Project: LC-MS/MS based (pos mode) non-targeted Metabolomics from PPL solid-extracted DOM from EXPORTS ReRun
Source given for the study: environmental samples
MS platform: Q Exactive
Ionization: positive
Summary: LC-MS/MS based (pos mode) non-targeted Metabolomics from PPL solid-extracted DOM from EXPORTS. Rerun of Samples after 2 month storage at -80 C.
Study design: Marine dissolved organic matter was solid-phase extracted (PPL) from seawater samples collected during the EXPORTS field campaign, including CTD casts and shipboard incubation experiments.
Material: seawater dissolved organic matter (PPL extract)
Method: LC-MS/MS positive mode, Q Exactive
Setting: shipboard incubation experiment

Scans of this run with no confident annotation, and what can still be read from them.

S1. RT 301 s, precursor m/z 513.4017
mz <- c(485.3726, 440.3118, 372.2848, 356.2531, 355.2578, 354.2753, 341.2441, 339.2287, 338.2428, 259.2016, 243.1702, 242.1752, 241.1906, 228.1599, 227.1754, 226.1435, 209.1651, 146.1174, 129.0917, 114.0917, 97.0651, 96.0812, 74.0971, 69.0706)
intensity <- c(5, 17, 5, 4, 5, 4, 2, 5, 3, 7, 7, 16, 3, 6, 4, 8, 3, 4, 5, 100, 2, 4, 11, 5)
Ranked ion formulas (unconfirmed): C27H53N4O5+ (score 0.11, explains 58%). By mass alone: 114.0917 C6H12NO+, 74.0971 C4H12N+.

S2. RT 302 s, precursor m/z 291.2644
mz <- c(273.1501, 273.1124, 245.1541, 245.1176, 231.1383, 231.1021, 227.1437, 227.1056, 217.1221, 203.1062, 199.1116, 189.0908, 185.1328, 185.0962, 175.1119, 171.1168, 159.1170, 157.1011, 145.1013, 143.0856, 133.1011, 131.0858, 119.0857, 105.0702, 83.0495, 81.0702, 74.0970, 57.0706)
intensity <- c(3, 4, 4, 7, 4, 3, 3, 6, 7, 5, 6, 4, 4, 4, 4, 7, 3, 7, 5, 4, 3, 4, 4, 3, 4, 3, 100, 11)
Ranked ion formulas (unconfirmed): C15H35N2O3+ (score 0.11, explains 38%). By mass alone: 74.0970 C4H12N+.

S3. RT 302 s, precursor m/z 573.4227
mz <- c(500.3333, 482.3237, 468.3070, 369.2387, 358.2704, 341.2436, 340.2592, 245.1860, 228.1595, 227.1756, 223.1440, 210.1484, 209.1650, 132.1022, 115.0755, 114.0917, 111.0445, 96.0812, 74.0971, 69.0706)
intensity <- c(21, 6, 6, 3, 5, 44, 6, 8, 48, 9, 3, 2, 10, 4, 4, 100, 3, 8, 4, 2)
Likely formula C29H53N3O7 ([M+NH4]+, ion C29H57N4O7+). This scan alone may not settle the call. (p = 0.77).
Annotated peaks: 74.0971 C4H12N+; 96.0812 C6H10N+; 114.0917 C6H12NO+; 132.1022 C6H14NO2+; 209.1650 C12H21N2O+; 227.1756 C12H23N2O2+; 228.1595 C12H22NO3+; 245.1860 C12H25N2O3+; 341.2436 C18H33N2O4+; 358.2704 C18H36N3O4+; 500.3333 C25H46N3O7+ (loss of C4H11N)
Possible structures for C29H53N3O7 [M+NH4]+ (probability): COC(=O)CCCCCNC(=O)CCCCCNC(=O)CCCCCNC(=O)CCCCC(=O)OC(C)(C)C (in silico) (0.11); not listed (0.89)

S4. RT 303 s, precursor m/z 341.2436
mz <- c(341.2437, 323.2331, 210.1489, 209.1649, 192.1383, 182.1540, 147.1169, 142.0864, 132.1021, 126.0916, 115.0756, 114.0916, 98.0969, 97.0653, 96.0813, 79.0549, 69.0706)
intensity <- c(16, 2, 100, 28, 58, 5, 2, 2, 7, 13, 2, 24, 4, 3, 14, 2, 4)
Likely formula C18H32N2O4 ([M+H]+, ion C18H33N2O4+). (p = 0.75).
Annotated peaks: 69.0706 C5H9+; 96.0813 C6H10N+; 98.0969 C6H12N+; 114.0916 C6H12NO+; 126.0916 C7H12NO+; 132.1021 C6H14NO2+; 182.1540 C11H20NO+; 192.1383 C12H18NO+; 209.1649 C12H21N2O+; 210.1489 C12H20NO2+; 341.2437 C18H33N2O4+ (precursor)

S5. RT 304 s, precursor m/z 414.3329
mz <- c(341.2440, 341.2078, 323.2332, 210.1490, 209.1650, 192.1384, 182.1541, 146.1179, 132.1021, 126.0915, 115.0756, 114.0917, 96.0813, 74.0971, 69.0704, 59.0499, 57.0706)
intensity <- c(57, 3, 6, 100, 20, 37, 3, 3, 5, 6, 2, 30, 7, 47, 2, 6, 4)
Ranked ion formulas (unconfirmed): C22H44N3O4+ (score 0.60, explains 90%). If right, neutral C22H43N3O4, [M+H]+. If C22H44N3O4+: fragments: 341.2440 C18H33N2O4+, 210.1490 C12H20NO2+, 209.1650 C12H21N2O+, 192.1384 C12H18NO+, 132.1021 C6H14NO2+, 126.0915 C7H12NO+, 114.0917 C6H12NO+, 96.0813 C6H10N+, 74.0971 C4H12N+, 59.0499 C3H7O+, 57.0706 C4H9+.

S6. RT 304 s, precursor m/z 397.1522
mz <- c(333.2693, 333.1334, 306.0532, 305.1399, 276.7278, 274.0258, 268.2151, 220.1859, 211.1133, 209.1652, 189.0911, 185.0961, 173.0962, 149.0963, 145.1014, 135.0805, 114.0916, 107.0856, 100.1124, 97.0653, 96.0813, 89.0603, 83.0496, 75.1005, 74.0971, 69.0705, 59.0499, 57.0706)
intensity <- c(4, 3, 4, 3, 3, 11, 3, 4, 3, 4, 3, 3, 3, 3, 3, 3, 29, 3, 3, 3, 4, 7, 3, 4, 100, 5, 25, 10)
By mass alone: 114.0916 C6H12NO+, 89.0603 C4H9O2+, 74.0971 C4H12N+, 69.0705 C5H9+.

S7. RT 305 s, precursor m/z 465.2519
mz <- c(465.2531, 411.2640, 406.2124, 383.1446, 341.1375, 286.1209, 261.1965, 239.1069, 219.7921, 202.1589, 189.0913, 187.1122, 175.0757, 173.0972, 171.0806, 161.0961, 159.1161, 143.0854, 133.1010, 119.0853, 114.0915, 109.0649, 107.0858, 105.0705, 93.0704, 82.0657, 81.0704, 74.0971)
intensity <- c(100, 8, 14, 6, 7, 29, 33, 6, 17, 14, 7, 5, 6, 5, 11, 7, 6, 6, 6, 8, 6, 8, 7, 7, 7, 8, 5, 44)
By mass alone: 171.0806 C12H11O+, 161.0961 C11H13O+, 114.0915 C6H12NO+, 109.0649 C7H9O+, 107.0858 C8H11+, 105.0705 C8H9+, 93.0704 C7H9+, 82.0657 C5H8N+, 81.0704 C6H9+, 74.0971 C4H12N+.

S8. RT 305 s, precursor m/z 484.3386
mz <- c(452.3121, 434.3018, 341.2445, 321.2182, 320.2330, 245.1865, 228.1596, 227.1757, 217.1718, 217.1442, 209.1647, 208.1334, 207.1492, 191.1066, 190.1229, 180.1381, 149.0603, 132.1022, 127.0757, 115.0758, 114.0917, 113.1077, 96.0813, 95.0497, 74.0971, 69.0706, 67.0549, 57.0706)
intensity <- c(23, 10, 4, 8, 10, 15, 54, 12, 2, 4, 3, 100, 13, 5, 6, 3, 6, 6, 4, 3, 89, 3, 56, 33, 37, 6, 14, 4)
Likely formula C25H45N3O6 ([M+H]+, ion C25H46N3O6+). (p = 0.85).
Annotated peaks: 67.0549 C5H7+; 69.0706 C5H9+; 74.0971 C4H12N+; 95.0497 C6H7O+; 96.0813 C6H10N+; 114.0917 C6H12NO+; 127.0757 C7H11O2+; 132.1022 C6H14NO2+; 149.0603 C9H9O2+; 190.1229 C12H16NO+; 191.1066 C12H15O2+; 207.1492 C12H19N2O+; 208.1334 C12H18NO2+; 227.1757 C12H23N2O2+; 228.1596 C12H22NO3+; 245.1865 C12H25N2O3+; 321.2182 C18H29N2O3+; 434.3018 C24H40N3O4+ (loss of CH6O2); 452.3121 C24H42N3O5+ (loss of CH4O)
